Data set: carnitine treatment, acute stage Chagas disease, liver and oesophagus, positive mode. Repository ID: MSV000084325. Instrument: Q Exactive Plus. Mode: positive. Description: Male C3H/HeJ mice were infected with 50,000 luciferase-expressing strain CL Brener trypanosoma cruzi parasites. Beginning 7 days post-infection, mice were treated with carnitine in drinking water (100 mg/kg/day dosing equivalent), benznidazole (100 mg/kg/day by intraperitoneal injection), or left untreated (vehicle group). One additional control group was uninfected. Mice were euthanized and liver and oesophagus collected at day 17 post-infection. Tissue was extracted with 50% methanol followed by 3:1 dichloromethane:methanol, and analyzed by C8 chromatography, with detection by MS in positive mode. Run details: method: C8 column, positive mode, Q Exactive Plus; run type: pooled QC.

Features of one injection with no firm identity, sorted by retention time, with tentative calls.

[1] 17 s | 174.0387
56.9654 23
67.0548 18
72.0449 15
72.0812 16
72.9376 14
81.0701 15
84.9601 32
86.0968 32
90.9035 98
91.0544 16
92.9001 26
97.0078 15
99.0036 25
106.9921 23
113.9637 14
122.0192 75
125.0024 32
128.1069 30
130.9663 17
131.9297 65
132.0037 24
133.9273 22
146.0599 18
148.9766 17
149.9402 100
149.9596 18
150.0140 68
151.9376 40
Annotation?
Best ion formula, uncertain: C5H5N5NaO+. This ion alone may not settle the call. Some main peaks are unassigned, so the spectrum may be mixed.

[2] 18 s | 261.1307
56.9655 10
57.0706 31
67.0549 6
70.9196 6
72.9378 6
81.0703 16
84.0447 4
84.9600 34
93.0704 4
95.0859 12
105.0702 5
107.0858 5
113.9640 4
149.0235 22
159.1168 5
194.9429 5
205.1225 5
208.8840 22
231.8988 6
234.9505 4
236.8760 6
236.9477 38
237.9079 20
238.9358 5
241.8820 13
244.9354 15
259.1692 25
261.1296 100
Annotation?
Best ion formula, uncertain: C10H22NaO6+. This ion alone may not settle the call.

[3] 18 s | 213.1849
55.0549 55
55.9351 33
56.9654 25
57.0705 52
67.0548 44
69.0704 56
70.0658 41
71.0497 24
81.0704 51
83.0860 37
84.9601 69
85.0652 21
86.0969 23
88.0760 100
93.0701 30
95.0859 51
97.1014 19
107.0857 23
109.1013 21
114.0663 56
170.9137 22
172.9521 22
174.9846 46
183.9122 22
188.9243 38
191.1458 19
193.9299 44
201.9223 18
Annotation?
Fragments with one fitting formula: 109.1013 C8H13+, 97.1014 C7H13+, 95.0859 C7H11+, 85.0652 C5H9O+, 83.0860 C6H11+, 81.0704 C6H9+, 71.0497 C4H7O+, 69.0704 C5H9+, 67.0548 C5H7+, 57.0705 C4H9+, 55.0549 C4H7+.
